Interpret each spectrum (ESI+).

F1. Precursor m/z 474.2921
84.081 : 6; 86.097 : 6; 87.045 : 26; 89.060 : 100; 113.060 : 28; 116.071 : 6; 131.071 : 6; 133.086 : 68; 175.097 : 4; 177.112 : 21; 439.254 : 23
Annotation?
Likely formula C20H40O11 ([M+NH4]+, ion C20H44NO11+). Observed at 4.1 min.
Candidates for C20H40O11 [M+NH4]+, with the chance of each: O=C(O)CCCOCCOCCOCCOCCOCCOCCOCCOCCO (in silico) 0.07 | COC(=O)CCOCCOCCOCCOCCOCCOCCOCCOCCO 0.06 | other 0.87
Assigned peaks: 87.045: C4H7O2+ | 89.060: C4H9O2+ | 113.060: C6H9O2+ | 131.071: C6H11O3+ | 133.086: C6H13O3+ | 175.097: C8H15O4+ | 177.112: C8H17O4+ | 439.254: C20H39O10+ (loss of H2O + NH3)

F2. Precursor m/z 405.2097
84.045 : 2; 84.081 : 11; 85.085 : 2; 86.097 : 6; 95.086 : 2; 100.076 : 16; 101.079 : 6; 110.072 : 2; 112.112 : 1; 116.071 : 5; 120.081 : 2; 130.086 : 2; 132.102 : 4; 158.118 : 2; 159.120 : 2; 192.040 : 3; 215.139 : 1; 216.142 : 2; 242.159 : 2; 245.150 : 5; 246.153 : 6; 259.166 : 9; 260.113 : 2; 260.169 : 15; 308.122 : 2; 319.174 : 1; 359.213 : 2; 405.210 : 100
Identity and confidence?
By mass alone: 130.086 C6H12NO2+, 120.081 C8H10N+, 116.071 C5H10NO2+, 112.112 C7H14N+, 110.072 C5H8N3+, 100.076 C5H10NO+, 95.086 C7H11+, 86.097 C5H12N+, 84.081 C5H10N+, 84.045 C4H6NO+. Often a marker: 86.097 (leucine or isoleucine immonium), 84.081 (lysine or pipecolate immonium); isomers are possible. Observed at 4.0 min.

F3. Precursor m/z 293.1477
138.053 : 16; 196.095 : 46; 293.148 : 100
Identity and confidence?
Likely formula C13H22N2O4 ([M+Na]+, ion C13H22N2NaO4+). Observed at 4.0 min.
Assigned peaks: 138.053: C5H9NNaO2+ (loss of C8H13NO2) | 196.095: C8H15NNaO3+ (loss of C5H7NO) | 293.148: C13H22N2NaO4+ precursor

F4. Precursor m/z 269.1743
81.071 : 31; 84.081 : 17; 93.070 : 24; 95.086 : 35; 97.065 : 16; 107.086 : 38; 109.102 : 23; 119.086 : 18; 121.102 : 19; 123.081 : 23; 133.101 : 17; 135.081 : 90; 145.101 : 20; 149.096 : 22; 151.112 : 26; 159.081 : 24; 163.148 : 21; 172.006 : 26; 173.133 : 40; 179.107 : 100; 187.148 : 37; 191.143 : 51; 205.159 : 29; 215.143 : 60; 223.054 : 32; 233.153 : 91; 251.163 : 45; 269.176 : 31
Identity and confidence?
Neutral losses: 2 H2O to 233.153, 3 H2O to 215.143, CH2O2 + H2O to 205.159. By mass alone: 163.148 C12H19+, 149.096 C10H13O+, 135.081 C9H11O+, 133.101 C10H13+, 123.081 C8H11O+, 119.086 C9H11+, 109.102 C8H13+, 107.086 C8H11+, 97.065 C6H9O+, 95.086 C7H11+, 93.070 C7H9+, 84.081 C5H10N+, 81.071 C6H9+. Often a marker: 84.081 (lysine or pipecolate immonium); isomers are possible. Observed at 4.0 min.

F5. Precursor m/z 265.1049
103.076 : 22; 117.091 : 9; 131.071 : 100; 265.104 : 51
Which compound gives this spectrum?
Tentative composition C12H18NaO5+. Another ion of the same compound would help confirm this. Observed at 4.0 min.
Assigned peaks: 103.076: C5H11O2+ (loss of C7H7NaO3) | 117.091: C6H13O2+ (loss of C6H5NaO3) | 131.071: C6H11O3+ (loss of C6H7NaO2) | 265.104: C12H18NaO5+ precursor

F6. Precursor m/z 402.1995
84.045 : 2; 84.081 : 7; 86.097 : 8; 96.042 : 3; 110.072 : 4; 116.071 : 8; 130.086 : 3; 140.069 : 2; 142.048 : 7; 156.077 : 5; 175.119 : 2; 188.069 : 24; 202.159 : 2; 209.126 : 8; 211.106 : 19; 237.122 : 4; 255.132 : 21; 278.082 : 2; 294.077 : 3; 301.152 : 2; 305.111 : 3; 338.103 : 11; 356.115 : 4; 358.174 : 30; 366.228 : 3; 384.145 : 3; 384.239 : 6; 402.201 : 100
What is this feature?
[M+Na]+ of C19H29N3O5; a weak lead is Ile-Thr-Phe, CCC(C)C(N)C(=O)NC(C(=O)NC(Cc1ccccc1)C(=O)O)C(C)O or something close to it. Likely class: Polypeptides. Observed at 4.0 min.
Assigned peaks: 84.045: C4H6NO+ | 84.081: C5H10N+ | 86.097: C5H12N+ | 96.042: C3H7NNaO+ | 110.072: C5H8N3+ | 116.071: C5H10NO2+ | 130.086: C6H12NO2+ | 140.069: C5H11NNaO2+ | 142.048: C4H9NNaO3+ | 156.077: C6H10N3O2+ | 188.069: C9H11NNaO2+ | 202.159: C14H20N+ | 209.126: C9H18N2NaO2+ (loss of C10H11NO3) | 211.106: C8H16N2NaO3+ (loss of C11H13NO2) | 237.122: C10H18N2NaO3+ (loss of C9H11NO2) | 255.132: C10H20N2NaO4+ (loss of C9H9NO) | 301.152: C15H22N2NaO3+ (loss of C4H7NO2) | 305.111: C13H18N2NaO5+ (loss of C6H11N) | 358.174: C17H25N3NaO4+ (loss of C2H4O) | 402.201: C19H29N3NaO5+ precursor

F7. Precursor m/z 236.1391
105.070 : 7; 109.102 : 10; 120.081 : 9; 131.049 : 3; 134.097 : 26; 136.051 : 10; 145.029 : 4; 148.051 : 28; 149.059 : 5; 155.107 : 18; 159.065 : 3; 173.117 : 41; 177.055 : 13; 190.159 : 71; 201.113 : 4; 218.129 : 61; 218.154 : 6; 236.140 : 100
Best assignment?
Composition C12H18N3O2+; not identified further. Observed at 4.1 min.
Assigned peaks: 105.070: C8H9+ (loss of C4H9N3O2) | 109.102: C8H13+ (loss of C4H5N3O2) | 120.081: C8H10N+ (loss of C4H8N2O2) | 131.049: C9H7O+ (loss of C3H11N3O) | 134.097: C9H12N+ (loss of C3H6N2O2) | 136.051: C6H6N3O+ (loss of C6H12O) | 148.051: C7H6N3O+ (loss of C5H12O) | 149.059: C9H9O2+ (loss of C3H9N3) | 155.107: C9H15O2+ (loss of C3H3N3) | 218.129: C12H16N3O+ (loss of H2O) | 236.140: C12H18N3O2+ precursor

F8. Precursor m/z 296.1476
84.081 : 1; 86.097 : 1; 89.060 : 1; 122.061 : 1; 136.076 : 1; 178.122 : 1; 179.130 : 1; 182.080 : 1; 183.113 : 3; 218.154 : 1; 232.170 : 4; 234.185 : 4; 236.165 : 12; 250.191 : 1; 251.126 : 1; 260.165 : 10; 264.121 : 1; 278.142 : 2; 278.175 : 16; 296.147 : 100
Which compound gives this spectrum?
Tentative composition C13H23NNaO5+. Another ion of the same compound would help confirm this. Observed at 4.2 min.

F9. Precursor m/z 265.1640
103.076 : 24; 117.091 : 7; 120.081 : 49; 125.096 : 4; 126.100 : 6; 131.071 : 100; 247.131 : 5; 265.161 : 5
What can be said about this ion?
By mass alone: 131.071 C6H11O3+, 117.091 C6H13O2+, 103.076 C5H11O2+. Observed at 4.1 min.

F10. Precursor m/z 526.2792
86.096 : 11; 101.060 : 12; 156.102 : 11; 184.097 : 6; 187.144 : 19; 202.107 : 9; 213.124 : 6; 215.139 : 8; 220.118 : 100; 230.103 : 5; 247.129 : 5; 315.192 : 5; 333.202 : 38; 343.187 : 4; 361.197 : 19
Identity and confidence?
By mass alone: 101.060 C5H9O2+, 86.096 C5H12N+. Observed at 4.0 min.

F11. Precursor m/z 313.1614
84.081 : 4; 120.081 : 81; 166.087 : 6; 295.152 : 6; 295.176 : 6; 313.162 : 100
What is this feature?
By mass alone: 84.081 C5H10N+. Ranked ion formulas (unconfirmed): C11H25N2O8+ (score 0.11, explains 67%). Observed at 4.0 min.

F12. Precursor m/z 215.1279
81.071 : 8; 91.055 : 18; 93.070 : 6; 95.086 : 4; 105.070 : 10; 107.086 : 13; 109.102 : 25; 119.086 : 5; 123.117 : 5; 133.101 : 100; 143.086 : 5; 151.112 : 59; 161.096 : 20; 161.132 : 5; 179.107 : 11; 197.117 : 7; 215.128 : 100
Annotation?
Tentatively the lipid FA 11:2;O2 (C11H18O4, [M+H]+). Observed at 4.1 min.
Assigned peaks: 81.071: C6H9+ (loss of C5H10O4) | 91.055: C7H7+ (loss of C4H12O4) | 93.070: C7H9+ (loss of C4H10O4) | 95.086: C7H11+ (loss of C4H8O4) | 105.070: C8H9+ (loss of C3H10O4) | 107.086: C8H11+ (loss of C3H8O4) | 109.102: C8H13+ (loss of C3H6O4) | 119.086: C9H11+ (loss of C2H8O4) | 123.117: C9H15+ (loss of C2H4O4) | 133.101: C10H13+ (loss of CH6O4) | 143.086: C11H11+ (loss of H8O4) | 151.112: C10H15O+ (loss of CH2O2 + H2O) | 161.096: C11H13O+ (loss of 3 H2O) | 179.107: C11H15O2+ (loss of 2 H2O) | 197.117: C11H17O3+ (loss of H2O) | 215.128: C11H19O4+ precursor

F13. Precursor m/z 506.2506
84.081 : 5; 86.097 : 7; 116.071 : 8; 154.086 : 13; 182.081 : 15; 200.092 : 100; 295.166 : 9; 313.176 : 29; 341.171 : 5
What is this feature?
Likely formula C25H35N3O8 ([M+H]+, ion C25H36N3O8+). Observed at 4.2 min.
Assigned peaks: 84.081: C5H10N+ | 86.097: C5H12N+ | 116.071: C5H10NO2+ | 154.086: C8H12NO2+ | 182.081: C9H12NO3+ | 200.092: C9H14NO4+ | 295.166: C15H23N2O4+ | 313.176: C15H25N2O5+ (loss of C10H11NO3) | 341.171: C16H25N2O6+ (loss of C9H11NO2)

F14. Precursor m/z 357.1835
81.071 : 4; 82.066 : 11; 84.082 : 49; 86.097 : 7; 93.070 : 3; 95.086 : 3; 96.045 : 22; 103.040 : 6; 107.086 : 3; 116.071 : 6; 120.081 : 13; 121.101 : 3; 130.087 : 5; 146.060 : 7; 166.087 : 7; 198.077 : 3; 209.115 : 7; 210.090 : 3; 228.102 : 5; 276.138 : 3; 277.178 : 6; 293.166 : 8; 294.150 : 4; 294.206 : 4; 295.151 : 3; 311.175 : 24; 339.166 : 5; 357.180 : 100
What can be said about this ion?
Likely formula C20H24N2O4 ([M+H]+, ion C20H25N2O4+). Observed at 4.2 min.
Assigned peaks: 81.071: C6H9+ | 82.066: C5H8N+ | 84.082: C5H10N+ | 86.097: C5H12N+ | 93.070: C7H9+ | 95.086: C7H11+ | 96.045: C5H6NO+ | 103.040: C4H7O3+ | 107.086: C8H11+ | 116.071: C5H10NO2+ | 120.081: C8H10N+ | 130.087: C6H12NO2+ | 146.060: C9H8NO+ | 166.087: C9H12NO2+ (loss of C11H13NO2) | 198.077: C9H12NO4+ (loss of C11H13N) | 228.102: C14H14NO2+ (loss of C6H11NO2) | 276.138: C19H18NO+ (loss of CH7NO3) | 293.166: C19H21N2O+ (loss of CH2O2 + H2O) | 294.150: C19H20NO2+ (loss of CH5NO2) | 311.175: C19H23N2O2+ (loss of CH2O2) | 357.180: C20H25N2O4+ precursor

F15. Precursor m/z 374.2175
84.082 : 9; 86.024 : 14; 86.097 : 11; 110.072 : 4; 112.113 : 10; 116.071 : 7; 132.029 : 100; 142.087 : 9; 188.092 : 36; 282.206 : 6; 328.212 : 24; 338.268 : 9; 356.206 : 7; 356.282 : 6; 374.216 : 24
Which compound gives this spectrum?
Likely formula C18H31NO7 ([M+H]+, ion C18H32NO7+). Observed at 4.2 min.
Assigned peaks: 84.082: C5H10N+ | 86.024: C3H4NO2+ | 86.097: C5H12N+ | 112.113: C7H14N+ | 116.071: C5H10NO2+ | 132.029: C4H6NO4+ | 142.087: C7H12NO2+ | 188.092: C8H14NO4+ (loss of C10H18O3) | 282.206: C16H28NO3+ (loss of C2H4O4) | 328.212: C17H30NO5+ (loss of CH2O2) | 374.216: C18H32NO7+ precursor

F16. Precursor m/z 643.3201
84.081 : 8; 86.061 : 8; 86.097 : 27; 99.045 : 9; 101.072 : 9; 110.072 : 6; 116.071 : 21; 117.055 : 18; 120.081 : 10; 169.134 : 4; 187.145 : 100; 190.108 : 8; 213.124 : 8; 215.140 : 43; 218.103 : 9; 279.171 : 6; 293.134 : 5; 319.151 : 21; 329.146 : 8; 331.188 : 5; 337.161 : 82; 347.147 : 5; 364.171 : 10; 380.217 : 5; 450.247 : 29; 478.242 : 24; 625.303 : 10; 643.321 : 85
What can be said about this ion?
By mass alone: 120.081 C8H10N+, 117.055 C5H9O3+, 116.071 C5H10NO2+, 101.072 C4H9N2O+, 99.045 C5H7O2+, 86.097 C5H12N+, 86.061 C4H8NO+, 84.081 C5H10N+. Often a marker: 86.097 (leucine or isoleucine immonium); isomers are possible. Observed at 4.2 min.

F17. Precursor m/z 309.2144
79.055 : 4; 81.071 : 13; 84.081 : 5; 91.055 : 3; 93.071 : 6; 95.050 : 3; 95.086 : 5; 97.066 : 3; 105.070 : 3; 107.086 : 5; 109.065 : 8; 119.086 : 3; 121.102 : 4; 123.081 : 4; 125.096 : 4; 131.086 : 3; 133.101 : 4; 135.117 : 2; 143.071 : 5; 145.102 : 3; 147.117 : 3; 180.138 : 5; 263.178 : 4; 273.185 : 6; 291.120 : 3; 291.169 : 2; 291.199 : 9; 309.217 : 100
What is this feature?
By mass alone: 143.071 C7H11O3+, 125.096 C8H13O+, 109.065 C7H9O+, 107.086 C8H11+, 105.070 C8H9+, 97.066 C6H9O+, 95.086 C7H11+, 95.050 C6H7O+, 93.071 C7H9+, 91.055 C7H7+, 84.081 C5H10N+, 81.071 C6H9+, 79.055 C6H7+. Often a marker: 91.055 (benzyl or tropylium), 84.081 (lysine or pipecolate immonium); isomers are possible. Observed at 4.2 min.

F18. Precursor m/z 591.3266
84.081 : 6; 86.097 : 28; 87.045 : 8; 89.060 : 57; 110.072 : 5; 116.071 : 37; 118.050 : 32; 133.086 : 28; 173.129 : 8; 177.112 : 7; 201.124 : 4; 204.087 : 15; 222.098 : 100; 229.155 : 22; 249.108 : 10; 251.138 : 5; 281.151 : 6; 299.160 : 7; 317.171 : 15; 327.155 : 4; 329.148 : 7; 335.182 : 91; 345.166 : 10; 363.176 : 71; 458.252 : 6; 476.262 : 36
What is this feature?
By mass alone: 133.086 C6H13O3+, 118.050 C4H8NO3+, 116.071 C5H10NO2+, 89.060 C4H9O2+, 87.045 C4H7O2+, 86.097 C5H12N+, 84.081 C5H10N+. Often a marker: 133.086 (polyethylene glycol unit), 89.060 (polyethylene glycol unit), 86.097 (leucine or isoleucine immonium); isomers are possible. Ranked ion formulas (unconfirmed): C31H47N2O9+ (score 0.14, explains 94%). Observed at 4.2 min.

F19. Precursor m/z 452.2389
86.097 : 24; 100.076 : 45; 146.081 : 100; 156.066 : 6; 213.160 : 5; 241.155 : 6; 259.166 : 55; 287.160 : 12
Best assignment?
Likely formula C22H33N3O7 ([M+H]+, ion C22H34N3O7+). Likely class: Carboxylic acids and derivatives. Observed at 4.2 min.
Assigned peaks: 86.097: C5H12N+ | 100.076: C5H10NO+ | 146.081: C6H12NO3+ | 156.066: C7H10NO3+ | 213.160: C11H21N2O2+ | 241.155: C12H21N2O3+ | 259.166: C12H23N2O4+ (loss of C10H11NO3) | 287.160: C13H23N2O5+ (loss of C9H11NO2)

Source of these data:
Organism: Mus musculus
Mass spectrometer: Q Exactive
Study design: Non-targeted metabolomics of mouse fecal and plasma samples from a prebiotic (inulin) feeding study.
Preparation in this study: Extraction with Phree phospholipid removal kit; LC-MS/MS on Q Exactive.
Material: feces
Extract: Phree phospholipid removal kit
Treatment: inulin prebiotic
Data set: Plasma and Fecal Samples
Accession: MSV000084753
